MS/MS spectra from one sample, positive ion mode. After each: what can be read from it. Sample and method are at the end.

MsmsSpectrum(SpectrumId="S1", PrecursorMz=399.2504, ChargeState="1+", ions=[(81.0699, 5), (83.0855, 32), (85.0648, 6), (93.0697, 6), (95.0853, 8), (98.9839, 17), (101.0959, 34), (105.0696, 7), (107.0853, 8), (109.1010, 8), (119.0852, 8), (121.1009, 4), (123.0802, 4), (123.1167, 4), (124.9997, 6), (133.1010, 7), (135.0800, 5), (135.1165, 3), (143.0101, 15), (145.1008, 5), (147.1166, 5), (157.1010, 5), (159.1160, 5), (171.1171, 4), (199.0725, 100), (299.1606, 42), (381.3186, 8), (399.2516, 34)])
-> Small ions: 159.1160 C12H15+, 147.1166 C11H15+, 135.0800 C9H11O+, 119.0852 C9H11+, 109.1010 C8H13+, 107.0853 C8H11+, 105.0696 C8H9+, 101.0959 C6H13O+, 95.0853 C7H11+, 93.0697 C7H9+, 85.0648 C5H9O+, 83.0855 C6H11+, 81.0699 C6H9+. No confident formula. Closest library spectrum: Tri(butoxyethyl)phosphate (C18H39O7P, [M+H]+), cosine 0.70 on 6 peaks; too weak to name it. Elutes at 630 s.

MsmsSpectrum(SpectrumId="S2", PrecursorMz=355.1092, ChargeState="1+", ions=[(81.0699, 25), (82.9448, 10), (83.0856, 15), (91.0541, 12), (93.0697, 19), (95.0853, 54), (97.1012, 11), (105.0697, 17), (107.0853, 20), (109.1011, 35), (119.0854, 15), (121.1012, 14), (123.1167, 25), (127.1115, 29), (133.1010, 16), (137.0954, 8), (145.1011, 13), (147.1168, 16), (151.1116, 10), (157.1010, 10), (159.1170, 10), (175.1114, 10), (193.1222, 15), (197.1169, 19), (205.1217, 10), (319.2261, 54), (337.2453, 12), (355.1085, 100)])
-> Small ions: 159.1170 C12H15+, 157.1010 C12H13+, 151.1116 C10H15O+, 147.1168 C11H15+, 127.1115 C8H15O+, 123.1167 C9H15+, 119.0854 C9H11+, 109.1011 C8H13+, 107.0853 C8H11+, 105.0697 C8H9+, 97.1012 C7H13+, 95.0853 C7H11+, 93.0697 C7H9+, 91.0541 C7H7+, 83.0856 C6H11+, 81.0699 C6H9+. No confident formula. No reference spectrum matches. Elutes at 636 s.

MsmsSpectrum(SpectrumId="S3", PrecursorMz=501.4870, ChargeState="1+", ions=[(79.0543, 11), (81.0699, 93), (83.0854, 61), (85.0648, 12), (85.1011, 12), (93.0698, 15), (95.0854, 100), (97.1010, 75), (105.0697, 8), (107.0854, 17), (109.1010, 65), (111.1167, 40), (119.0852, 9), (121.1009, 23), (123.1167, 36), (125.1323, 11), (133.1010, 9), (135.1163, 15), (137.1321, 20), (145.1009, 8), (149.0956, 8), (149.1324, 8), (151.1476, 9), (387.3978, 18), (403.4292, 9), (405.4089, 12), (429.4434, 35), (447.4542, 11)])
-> Small ions: 151.1476 C11H19+, 149.1324 C11H17+, 149.0956 C10H13O+, 137.1321 C10H17+, 135.1163 C10H15+, 125.1323 C9H17+, 123.1167 C9H15+, 119.0852 C9H11+, 111.1167 C8H15+, 109.1010 C8H13+, 107.0854 C8H11+, 105.0697 C8H9+, 97.1010 C7H13+, 95.0854 C7H11+, 93.0698 C7H9+, 85.1011 C6H13+, 85.0648 C5H9O+, 83.0854 C6H11+, 81.0699 C6H9+, 79.0543 C6H7+. No confident formula. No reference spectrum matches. Elutes at 655 s.

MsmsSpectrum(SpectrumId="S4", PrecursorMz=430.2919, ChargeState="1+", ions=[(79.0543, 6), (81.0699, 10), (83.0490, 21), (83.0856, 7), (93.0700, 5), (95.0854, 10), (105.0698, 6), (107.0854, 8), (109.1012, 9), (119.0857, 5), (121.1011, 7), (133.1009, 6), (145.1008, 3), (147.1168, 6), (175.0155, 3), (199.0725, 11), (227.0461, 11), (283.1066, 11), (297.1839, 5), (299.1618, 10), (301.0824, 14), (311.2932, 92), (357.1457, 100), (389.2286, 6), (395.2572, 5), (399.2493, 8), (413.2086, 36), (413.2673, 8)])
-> Small ions: 147.1168 C11H15+, 119.0857 C9H11+, 109.1012 C8H13+, 107.0854 C8H11+, 105.0698 C8H9+, 95.0854 C7H11+, 93.0700 C7H9+, 83.0856 C6H11+, 83.0490 C5H7O+, 81.0699 C6H9+, 79.0543 C6H7+. No confident formula. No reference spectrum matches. Elutes at 626 s.

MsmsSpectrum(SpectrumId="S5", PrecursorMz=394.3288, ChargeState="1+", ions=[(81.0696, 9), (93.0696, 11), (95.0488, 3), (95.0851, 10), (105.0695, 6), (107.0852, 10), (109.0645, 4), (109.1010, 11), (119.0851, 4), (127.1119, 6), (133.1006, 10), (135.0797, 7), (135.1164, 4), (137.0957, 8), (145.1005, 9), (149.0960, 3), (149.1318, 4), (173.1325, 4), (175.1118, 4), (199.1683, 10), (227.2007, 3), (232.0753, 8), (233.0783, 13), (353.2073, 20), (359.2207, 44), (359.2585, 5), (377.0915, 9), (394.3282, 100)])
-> Small ions: 173.1325 C13H17+, 149.1318 C11H17+, 149.0960 C10H13O+, 137.0957 C9H13O+, 135.1164 C10H15+, 127.1119 C8H15O+, 119.0851 C9H11+, 109.1010 C8H13+, 109.0645 C7H9O+, 107.0852 C8H11+, 105.0695 C8H9+, 95.0851 C7H11+, 95.0488 C6H7O+, 93.0696 C7H9+, 81.0696 C6H9+. No confident formula. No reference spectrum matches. Elutes at 629 s.

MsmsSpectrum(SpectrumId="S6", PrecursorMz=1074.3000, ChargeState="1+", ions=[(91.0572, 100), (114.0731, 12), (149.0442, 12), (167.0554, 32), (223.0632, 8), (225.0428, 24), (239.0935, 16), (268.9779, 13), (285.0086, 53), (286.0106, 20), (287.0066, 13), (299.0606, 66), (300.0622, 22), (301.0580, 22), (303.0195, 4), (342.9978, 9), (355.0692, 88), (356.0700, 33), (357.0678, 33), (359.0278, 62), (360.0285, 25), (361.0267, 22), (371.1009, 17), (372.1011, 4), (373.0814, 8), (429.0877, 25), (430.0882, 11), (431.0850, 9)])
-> Reads as siloxane background ion. Confidence 0.95. Elutes at 671 s.

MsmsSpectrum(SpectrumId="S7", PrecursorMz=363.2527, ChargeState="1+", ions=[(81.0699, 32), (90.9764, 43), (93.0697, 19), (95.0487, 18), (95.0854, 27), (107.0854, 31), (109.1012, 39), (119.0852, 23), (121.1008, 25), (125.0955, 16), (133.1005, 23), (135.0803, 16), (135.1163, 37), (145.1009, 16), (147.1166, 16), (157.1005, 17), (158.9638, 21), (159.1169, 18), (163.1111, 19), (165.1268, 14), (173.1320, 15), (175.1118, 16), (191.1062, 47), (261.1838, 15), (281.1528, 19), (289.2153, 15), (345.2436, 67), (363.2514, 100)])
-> Small ions: 173.1320 C13H17+, 165.1268 C11H17O+, 163.1111 C11H15O+, 159.1169 C12H15+, 157.1005 C12H13+, 147.1166 C11H15+, 135.1163 C10H15+, 135.0803 C9H11O+, 119.0852 C9H11+, 109.1012 C8H13+, 107.0854 C8H11+, 95.0854 C7H11+, 95.0487 C6H7O+, 93.0697 C7H9+, 81.0699 C6H9+. No confident formula. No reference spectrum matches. Elutes at 646 s.

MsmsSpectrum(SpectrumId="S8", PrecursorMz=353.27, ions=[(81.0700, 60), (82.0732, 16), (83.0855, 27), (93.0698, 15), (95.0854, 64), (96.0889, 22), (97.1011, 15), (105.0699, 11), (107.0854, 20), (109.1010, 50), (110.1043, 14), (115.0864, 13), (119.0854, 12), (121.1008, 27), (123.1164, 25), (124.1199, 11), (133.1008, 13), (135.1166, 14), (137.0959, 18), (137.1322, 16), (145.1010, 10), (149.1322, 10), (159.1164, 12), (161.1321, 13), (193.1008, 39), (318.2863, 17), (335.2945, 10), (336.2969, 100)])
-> Small ions: 161.1321 C12H17+, 149.1322 C11H17+, 137.1322 C10H17+, 137.0959 C9H13O+, 135.1166 C10H15+, 123.1164 C9H15+, 119.0854 C9H11+, 115.0864 C5H11N2O+, 109.1010 C8H13+, 107.0854 C8H11+, 105.0699 C8H9+, 97.1011 C7H13+, 95.0854 C7H11+, 93.0698 C7H9+, 83.0855 C6H11+, 81.0700 C6H9+. No confident formula. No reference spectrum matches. Elutes at 660 s.

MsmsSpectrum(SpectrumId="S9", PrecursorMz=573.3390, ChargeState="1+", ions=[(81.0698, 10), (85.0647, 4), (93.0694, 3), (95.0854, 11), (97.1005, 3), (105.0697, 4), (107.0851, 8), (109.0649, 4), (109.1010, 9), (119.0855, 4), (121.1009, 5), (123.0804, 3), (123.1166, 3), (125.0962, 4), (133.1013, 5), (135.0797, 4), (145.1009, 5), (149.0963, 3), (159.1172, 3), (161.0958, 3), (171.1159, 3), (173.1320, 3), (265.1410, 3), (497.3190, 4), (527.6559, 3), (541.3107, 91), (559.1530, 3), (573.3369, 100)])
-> Small ions: 109.1010 C8H13+, 107.0851 C8H11+, 95.0854 C7H11+, 81.0698 C6H9+. No confident formula. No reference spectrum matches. Elutes at 657 s.

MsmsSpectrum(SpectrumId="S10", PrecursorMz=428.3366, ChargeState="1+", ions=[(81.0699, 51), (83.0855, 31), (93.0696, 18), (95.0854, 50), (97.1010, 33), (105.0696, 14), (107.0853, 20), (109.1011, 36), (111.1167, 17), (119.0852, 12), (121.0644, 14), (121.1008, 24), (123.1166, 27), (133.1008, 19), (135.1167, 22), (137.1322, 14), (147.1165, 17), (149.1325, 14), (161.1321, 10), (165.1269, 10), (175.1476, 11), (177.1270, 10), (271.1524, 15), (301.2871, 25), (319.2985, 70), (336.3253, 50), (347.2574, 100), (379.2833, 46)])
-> Small ions: 165.1269 C11H17O+, 161.1321 C12H17+, 149.1325 C11H17+, 147.1165 C11H15+, 137.1322 C10H17+, 135.1167 C10H15+, 123.1166 C9H15+, 121.0644 C8H9O+, 119.0852 C9H11+, 111.1167 C8H15+, 109.1011 C8H13+, 107.0853 C8H11+, 105.0696 C8H9+, 97.1010 C7H13+, 95.0854 C7H11+, 93.0696 C7H9+, 83.0855 C6H11+, 81.0699 C6H9+. No confident formula. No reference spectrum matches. Elutes at 652 s.

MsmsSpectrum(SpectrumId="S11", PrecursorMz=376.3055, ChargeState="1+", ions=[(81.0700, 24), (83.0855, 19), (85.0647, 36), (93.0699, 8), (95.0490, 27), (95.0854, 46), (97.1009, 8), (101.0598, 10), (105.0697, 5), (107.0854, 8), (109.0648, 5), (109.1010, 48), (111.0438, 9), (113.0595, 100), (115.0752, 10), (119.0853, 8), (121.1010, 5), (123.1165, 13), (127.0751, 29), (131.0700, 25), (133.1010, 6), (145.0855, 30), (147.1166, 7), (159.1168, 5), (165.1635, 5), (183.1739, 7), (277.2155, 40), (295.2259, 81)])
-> Small ions: 159.1168 C12H15+, 147.1166 C11H15+, 131.0700 C6H11O3+, 127.0751 C7H11O2+, 123.1165 C9H15+, 119.0853 C9H11+, 115.0752 C6H11O2+, 113.0595 C6H9O2+, 111.0438 C6H7O2+, 109.1010 C8H13+, 109.0648 C7H9O+, 107.0854 C8H11+, 105.0697 C8H9+, 101.0598 C5H9O2+, 97.1009 C7H13+, 95.0854 C7H11+, 95.0490 C6H7O+, 93.0699 C7H9+, 85.0647 C5H9O+, 83.0855 C6H11+, 81.0700 C6H9+. No confident formula. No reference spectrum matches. Elutes at 647 s.

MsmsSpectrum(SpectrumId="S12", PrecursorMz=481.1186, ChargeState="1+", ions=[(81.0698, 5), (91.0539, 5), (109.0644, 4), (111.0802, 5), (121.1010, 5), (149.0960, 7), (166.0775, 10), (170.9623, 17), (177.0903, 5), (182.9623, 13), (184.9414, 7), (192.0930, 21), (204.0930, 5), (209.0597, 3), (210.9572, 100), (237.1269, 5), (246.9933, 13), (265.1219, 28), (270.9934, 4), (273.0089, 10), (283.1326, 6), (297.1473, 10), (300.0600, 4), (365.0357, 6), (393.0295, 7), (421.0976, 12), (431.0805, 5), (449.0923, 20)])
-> Small ions: 149.0960 C10H13O+, 91.0539 C7H7+. No confident formula. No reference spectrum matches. Elutes at 655 s.

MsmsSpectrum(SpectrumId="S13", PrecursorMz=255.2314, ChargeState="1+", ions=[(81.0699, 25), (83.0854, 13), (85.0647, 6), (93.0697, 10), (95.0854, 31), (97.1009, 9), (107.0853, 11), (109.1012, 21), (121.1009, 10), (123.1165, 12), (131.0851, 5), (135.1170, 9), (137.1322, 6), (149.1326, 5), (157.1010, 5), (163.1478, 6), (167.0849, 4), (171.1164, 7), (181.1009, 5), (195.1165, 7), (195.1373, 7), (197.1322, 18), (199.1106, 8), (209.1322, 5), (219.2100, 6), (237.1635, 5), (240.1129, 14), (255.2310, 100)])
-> Small ions: 137.1322 C10H17+, 123.1165 C9H15+, 109.1012 C8H13+, 97.1009 C7H13+, 95.0854 C7H11+, 85.0647 C5H9O+, 83.0854 C6H11+, 81.0699 C6H9+. No confident formula. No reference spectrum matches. Elutes at 631 s.

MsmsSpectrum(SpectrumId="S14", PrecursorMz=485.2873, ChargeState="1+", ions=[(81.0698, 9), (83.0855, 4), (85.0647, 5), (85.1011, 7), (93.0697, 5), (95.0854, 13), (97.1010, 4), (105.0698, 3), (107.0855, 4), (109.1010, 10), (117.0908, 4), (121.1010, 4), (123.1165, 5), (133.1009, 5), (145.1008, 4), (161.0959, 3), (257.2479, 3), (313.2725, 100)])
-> Small ions: 109.1010 C8H13+, 95.0854 C7H11+, 85.1011 C6H13+, 81.0698 C6H9+. No confident formula. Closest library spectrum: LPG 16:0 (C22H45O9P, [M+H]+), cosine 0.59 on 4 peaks; too weak to name it. Elutes at 625 s.

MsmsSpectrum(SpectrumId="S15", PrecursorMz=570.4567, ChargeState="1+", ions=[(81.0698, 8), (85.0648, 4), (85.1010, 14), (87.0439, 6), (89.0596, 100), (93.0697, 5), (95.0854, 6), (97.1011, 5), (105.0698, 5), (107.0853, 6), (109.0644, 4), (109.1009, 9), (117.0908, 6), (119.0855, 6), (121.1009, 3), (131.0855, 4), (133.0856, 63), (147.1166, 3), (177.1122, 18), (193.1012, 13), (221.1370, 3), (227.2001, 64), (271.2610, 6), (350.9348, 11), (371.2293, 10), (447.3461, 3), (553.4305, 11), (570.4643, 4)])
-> Small ions: 119.0855 C9H11+, 117.0908 C6H13O2+, 109.1009 C8H13+, 107.0853 C8H11+, 97.1011 C7H13+, 95.0854 C7H11+, 93.0697 C7H9+, 89.0596 C4H9O2+, 87.0439 C4H7O2+, 85.1010 C6H13+, 81.0698 C6H9+. No confident formula. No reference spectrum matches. Elutes at 664 s.

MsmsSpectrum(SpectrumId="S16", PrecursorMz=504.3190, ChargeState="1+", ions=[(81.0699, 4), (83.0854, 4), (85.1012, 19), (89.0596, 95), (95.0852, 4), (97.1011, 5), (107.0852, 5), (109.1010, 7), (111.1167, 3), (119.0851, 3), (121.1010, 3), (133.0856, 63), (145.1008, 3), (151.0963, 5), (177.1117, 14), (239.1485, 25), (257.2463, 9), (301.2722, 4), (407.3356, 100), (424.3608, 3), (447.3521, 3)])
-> Small ions: 151.0963 C6H15O4+, 109.1010 C8H13+, 107.0852 C8H11+, 89.0596 C4H9O2+, 85.1012 C6H13+. No confident formula. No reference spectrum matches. Elutes at 671 s.

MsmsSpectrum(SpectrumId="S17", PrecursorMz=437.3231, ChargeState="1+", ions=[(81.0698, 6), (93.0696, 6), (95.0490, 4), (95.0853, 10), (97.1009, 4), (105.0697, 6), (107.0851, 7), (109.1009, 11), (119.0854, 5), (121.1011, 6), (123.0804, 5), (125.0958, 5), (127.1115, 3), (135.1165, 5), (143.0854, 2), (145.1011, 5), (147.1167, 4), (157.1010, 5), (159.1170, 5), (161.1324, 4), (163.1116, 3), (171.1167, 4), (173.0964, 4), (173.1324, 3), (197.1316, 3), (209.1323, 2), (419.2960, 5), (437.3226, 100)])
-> Small ions: 173.1324 C13H17+, 171.1167 C13H15+, 163.1116 C11H15O+, 161.1324 C12H17+, 159.1170 C12H15+, 157.1010 C12H13+, 147.1167 C11H15+, 143.0854 C11H11+, 135.1165 C10H15+, 127.1115 C8H15O+, 125.0958 C8H13O+, 123.0804 C8H11O+, 119.0854 C9H11+, 109.1009 C8H13+, 107.0851 C8H11+, 105.0697 C8H9+, 97.1009 C7H13+, 95.0853 C7H11+, 95.0490 C6H7O+, 93.0696 C7H9+, 81.0698 C6H9+. No confident formula. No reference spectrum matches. Elutes at 634 s.

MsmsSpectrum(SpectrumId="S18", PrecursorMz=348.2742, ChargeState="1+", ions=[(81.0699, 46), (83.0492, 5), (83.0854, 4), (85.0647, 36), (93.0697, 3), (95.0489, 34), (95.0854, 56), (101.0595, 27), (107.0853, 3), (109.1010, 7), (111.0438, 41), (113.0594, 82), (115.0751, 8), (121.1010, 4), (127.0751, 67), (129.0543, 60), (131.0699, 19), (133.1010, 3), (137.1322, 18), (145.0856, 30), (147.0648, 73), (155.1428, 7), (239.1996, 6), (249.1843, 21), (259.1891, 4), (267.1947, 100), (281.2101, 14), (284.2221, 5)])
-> Small ions: 155.1428 C10H19O+, 137.1322 C10H17+, 131.0699 C6H11O3+, 129.0543 C6H9O3+, 127.0751 C7H11O2+, 115.0751 C6H11O2+, 113.0594 C6H9O2+, 111.0438 C6H7O2+, 109.1010 C8H13+, 101.0595 C5H9O2+, 95.0854 C7H11+, 95.0489 C6H7O+, 85.0647 C5H9O+, 83.0492 C5H7O+, 81.0699 C6H9+. No confident formula. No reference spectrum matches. Elutes at 619 s.

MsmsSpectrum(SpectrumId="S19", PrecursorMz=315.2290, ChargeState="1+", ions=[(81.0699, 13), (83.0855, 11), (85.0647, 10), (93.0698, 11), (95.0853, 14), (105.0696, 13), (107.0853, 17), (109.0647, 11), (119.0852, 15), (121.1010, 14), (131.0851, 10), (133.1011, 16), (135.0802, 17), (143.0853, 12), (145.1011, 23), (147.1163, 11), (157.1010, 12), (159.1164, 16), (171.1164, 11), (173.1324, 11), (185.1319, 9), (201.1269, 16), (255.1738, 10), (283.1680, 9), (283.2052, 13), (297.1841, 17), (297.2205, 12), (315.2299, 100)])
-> Small ions: 147.1163 C11H15+, 135.0802 C9H11O+, 119.0852 C9H11+, 109.0647 C7H9O+, 107.0853 C8H11+, 105.0696 C8H9+, 95.0853 C7H11+, 93.0698 C7H9+, 85.0647 C5H9O+, 83.0855 C6H11+, 81.0699 C6H9+. No confident formula. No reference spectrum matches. Elutes at 650 s.
